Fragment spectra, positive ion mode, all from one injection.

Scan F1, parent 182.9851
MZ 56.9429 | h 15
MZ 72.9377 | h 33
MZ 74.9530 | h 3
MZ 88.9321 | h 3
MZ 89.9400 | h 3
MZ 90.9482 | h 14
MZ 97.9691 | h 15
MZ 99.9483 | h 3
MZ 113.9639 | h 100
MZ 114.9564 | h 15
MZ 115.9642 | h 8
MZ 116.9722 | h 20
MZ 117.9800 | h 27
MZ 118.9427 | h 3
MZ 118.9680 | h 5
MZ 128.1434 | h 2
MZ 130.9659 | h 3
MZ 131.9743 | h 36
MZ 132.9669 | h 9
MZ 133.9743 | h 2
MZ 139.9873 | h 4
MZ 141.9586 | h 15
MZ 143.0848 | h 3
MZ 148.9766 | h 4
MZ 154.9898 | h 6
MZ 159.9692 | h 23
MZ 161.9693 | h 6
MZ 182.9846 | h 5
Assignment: Reads as inorganic or metal-containing ion. RT 604 s.

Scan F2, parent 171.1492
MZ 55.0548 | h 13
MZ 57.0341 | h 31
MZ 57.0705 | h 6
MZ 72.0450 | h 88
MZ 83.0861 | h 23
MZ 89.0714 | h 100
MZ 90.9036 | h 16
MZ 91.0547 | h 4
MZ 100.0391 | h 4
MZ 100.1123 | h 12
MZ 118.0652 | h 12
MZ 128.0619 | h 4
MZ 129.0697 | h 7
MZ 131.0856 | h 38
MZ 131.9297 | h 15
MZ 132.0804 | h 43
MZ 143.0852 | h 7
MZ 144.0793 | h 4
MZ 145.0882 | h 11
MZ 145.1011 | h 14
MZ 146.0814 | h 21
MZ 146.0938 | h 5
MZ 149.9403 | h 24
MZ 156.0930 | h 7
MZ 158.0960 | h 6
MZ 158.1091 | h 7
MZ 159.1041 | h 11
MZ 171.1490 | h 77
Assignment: Ion C9H19N2O+, likely [M+H]+ of C9H18N2O; structure open. RT 604 s.
Peaks: 55.0548 C4H7+; 57.0341 C3H5O+; 57.0705 C4H9+; 72.0450 C3H6NO+ (C6H13N lost); 83.0861 C6H11+ (C3H8N2O lost); 89.0714 C3H9N2O+ (C6H10 lost); 100.1123 C6H14N+ (C3H5NO lost); 171.1490 C9H19N2O+ precursor
Ranked candidates for C9H18N2O [M+H]+: 3-Cyclohexyl-1,1-dimethylurea, CN(C)C(=O)NC1CCCCC1: 0.15; other: 0.85

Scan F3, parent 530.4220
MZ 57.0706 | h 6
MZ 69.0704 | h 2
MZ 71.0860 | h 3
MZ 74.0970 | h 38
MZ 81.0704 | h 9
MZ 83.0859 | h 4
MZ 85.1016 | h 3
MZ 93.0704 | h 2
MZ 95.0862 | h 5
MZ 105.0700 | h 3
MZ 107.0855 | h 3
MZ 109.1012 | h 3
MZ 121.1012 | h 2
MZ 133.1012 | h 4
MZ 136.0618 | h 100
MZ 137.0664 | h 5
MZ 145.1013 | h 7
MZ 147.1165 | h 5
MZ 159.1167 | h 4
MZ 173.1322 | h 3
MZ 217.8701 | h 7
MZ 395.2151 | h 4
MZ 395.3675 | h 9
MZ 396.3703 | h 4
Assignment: Tentative composition C33H56NO4+. This scan alone may not settle the call. RT 605 s.

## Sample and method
Source given for the study: environmental samples
Instrument: Q Exactive HF
Preparation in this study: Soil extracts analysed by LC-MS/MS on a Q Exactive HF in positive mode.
Material: forest soil
Setting: forest
Method: positive mode LC-MS/MS, Q Exactive HF
Dataset: Tuebingen Forest Soil Meta-Metabolome
